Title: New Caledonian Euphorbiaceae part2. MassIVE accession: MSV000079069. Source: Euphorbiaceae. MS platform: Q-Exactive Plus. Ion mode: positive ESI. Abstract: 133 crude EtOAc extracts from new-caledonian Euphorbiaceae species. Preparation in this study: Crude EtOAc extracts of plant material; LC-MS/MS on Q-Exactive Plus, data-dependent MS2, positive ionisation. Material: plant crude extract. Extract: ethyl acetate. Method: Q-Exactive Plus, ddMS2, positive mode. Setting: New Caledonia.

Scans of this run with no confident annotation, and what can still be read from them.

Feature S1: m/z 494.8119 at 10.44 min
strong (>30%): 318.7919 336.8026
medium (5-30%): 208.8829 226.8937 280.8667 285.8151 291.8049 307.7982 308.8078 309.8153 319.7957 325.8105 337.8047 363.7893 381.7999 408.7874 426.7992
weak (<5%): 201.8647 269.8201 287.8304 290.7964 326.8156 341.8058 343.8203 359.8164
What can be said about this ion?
Likely inorganic or metal-containing ion.

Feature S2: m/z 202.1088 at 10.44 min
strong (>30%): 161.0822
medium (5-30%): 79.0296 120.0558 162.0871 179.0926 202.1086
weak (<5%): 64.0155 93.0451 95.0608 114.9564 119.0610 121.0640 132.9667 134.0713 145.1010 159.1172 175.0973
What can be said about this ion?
Low-mass fragments fit 161.0822 C8H9N4+, 120.0558 C6H6N3+, 79.0296 C4H3N2+. No formula scored well. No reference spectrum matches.

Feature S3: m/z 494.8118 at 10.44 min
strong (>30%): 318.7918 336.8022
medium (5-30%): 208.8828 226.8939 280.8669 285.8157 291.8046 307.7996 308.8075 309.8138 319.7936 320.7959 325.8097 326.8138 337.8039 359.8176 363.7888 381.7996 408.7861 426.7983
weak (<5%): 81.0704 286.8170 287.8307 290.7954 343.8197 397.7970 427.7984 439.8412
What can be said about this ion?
Likely inorganic or metal-containing ion.

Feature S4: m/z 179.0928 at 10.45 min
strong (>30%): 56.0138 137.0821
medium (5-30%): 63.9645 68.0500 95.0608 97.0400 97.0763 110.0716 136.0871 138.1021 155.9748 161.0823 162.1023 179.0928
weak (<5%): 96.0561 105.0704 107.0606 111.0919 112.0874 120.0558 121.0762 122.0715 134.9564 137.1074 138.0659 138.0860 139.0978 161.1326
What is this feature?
Low-mass fragments fit 161.0823 C8H9N4+, 137.0821 C6H9N4+, 136.0871 C7H10N3+, 110.0716 C5H8N3+, 97.0763 C5H9N2+, 97.0400 C4H5N2O+, 95.0608 C5H7N2+, 68.0500 C4H6N+. No formula scored well. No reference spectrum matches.

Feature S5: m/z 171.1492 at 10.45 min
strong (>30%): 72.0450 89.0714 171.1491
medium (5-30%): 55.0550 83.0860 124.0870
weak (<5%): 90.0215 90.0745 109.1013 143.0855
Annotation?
Low-mass fragments fit 89.0714 C3H9N2O+, 83.0860 C6H11+, 72.0450 C3H6NO+. No formula scored well. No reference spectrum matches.

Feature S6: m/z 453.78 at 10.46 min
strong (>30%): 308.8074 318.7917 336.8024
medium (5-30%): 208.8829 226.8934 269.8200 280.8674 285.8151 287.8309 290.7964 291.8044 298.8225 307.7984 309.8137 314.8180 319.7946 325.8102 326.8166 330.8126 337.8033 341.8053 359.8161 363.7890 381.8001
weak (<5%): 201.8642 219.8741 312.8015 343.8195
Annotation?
Likely inorganic or metal-containing ion.

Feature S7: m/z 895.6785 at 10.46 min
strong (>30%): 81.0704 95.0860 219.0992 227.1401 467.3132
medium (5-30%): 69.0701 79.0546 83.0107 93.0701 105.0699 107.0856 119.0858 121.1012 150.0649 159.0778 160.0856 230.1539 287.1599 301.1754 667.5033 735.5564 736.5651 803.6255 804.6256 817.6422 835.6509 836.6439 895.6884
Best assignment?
Low-mass fragments fit 119.0858 C9H11+, 107.0856 C8H11+, 105.0699 C8H9+, 95.0860 C7H11+, 93.0701 C7H9+, 81.0704 C6H9+, 79.0546 C6H7+, 69.0701 C5H9+. No formula scored well. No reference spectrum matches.

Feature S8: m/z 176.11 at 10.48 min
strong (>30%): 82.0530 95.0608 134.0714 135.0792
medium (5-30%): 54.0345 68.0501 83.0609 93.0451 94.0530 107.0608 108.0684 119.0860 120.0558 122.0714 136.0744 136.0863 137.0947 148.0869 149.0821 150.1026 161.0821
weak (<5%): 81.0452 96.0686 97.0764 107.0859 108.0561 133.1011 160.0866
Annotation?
No formula scored well. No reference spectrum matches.

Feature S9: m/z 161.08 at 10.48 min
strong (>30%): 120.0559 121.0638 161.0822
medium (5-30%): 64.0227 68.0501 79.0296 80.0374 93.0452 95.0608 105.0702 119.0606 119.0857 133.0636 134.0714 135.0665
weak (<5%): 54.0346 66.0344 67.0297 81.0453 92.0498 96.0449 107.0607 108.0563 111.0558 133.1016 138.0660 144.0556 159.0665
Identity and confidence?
Low-mass fragments fit 107.0607 C6H7N2+, 96.0449 C5H6NO+, 95.0608 C5H7N2+, 93.0452 C5H5N2+, 81.0453 C4H5N2+, 79.0296 C4H3N2+, 68.0501 C4H6N+, 67.0297 C3H3N2+. No formula scored well. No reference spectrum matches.

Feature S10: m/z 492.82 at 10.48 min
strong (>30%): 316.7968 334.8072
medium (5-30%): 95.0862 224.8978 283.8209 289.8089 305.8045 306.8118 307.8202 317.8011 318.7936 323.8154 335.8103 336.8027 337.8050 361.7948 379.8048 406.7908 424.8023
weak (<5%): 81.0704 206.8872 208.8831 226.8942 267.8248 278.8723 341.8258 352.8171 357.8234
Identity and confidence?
Likely inorganic or metal-containing ion.

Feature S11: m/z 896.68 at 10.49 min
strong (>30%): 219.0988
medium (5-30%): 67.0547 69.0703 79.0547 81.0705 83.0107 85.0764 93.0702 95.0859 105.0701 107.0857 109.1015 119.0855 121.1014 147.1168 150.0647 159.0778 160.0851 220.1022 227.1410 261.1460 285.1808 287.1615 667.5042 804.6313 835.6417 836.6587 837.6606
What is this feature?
Low-mass fragments fit 147.1168 C11H15+, 119.0855 C9H11+, 109.1015 C8H13+, 107.0857 C8H11+, 105.0701 C8H9+, 95.0859 C7H11+, 93.0702 C7H9+, 85.0764 C4H9N2+, 81.0705 C6H9+, 79.0547 C6H7+, 69.0703 C5H9+, 67.0547 C5H7+. No formula scored well. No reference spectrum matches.

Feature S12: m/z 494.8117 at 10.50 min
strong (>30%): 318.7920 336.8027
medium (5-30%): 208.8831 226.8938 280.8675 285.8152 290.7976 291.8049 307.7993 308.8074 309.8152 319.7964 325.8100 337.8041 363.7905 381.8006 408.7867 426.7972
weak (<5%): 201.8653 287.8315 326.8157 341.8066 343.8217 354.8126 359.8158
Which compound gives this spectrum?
Likely inorganic or metal-containing ion.

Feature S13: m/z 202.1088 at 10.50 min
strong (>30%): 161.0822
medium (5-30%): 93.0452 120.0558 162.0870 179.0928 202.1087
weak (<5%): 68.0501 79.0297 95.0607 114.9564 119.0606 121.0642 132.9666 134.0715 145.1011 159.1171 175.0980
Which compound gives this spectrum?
Low-mass fragments fit 161.0822 C8H9N4+, 120.0558 C6H6N3+, 93.0452 C5H5N2+. No formula scored well. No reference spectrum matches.

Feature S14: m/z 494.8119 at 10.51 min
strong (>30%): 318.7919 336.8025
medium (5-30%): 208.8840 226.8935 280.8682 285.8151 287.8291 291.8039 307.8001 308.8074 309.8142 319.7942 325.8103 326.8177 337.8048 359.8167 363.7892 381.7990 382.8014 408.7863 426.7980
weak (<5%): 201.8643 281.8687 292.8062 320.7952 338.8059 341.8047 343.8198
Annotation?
Likely inorganic or metal-containing ion.

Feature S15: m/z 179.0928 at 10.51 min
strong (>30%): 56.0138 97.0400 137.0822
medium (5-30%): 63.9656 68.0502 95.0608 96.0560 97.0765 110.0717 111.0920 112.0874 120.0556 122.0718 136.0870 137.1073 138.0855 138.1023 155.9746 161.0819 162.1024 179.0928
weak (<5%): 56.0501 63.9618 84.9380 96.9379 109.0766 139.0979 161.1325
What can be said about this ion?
Low-mass fragments fit 137.0822 C6H9N4+, 136.0870 C7H10N3+, 122.0718 C6H8N3+, 120.0556 C6H6N3+, 112.0874 C5H10N3+, 111.0920 C6H11N2+, 110.0717 C5H8N3+, 97.0765 C5H9N2+, 97.0400 C4H5N2O+, 96.0560 C4H6N3+, 95.0608 C5H7N2+. No formula scored well. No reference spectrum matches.

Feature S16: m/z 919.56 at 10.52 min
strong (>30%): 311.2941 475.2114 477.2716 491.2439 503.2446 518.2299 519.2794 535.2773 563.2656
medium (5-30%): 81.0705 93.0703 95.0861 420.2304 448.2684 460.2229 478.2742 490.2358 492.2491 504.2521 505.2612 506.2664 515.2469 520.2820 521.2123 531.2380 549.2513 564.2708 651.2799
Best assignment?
Low-mass fragments fit 95.0861 C7H11+, 93.0703 C7H9+, 81.0705 C6H9+. No formula scored well. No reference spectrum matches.

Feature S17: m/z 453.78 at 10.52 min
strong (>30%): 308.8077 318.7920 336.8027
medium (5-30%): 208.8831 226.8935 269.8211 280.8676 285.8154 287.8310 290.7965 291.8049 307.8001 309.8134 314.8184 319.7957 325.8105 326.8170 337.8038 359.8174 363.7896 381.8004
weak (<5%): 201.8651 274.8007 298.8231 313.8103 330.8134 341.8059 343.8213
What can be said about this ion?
Likely inorganic or metal-containing ion.

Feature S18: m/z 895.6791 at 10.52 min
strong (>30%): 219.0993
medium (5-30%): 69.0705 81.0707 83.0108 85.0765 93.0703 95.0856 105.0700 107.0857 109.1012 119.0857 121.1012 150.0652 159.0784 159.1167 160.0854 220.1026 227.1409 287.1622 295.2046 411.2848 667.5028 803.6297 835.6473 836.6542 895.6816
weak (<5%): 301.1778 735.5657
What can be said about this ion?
Low-mass fragments fit 159.1167 C12H15+, 119.0857 C9H11+, 109.1012 C8H13+, 107.0857 C8H11+, 105.0700 C8H9+, 95.0856 C7H11+, 93.0703 C7H9+, 85.0765 C4H9N2+, 69.0705 C5H9+. No formula scored well. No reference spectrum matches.

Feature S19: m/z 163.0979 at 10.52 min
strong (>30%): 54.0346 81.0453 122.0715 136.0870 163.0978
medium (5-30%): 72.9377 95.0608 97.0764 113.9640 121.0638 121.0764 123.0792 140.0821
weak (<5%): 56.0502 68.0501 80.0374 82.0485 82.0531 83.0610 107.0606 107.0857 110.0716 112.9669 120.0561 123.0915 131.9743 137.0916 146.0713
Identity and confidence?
Low-mass fragments fit 136.0870 C7H10N3+, 122.0715 C6H8N3+, 121.0764 C7H9N2+, 95.0608 C5H7N2+, 81.0453 C4H5N2+. No formula scored well. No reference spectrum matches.
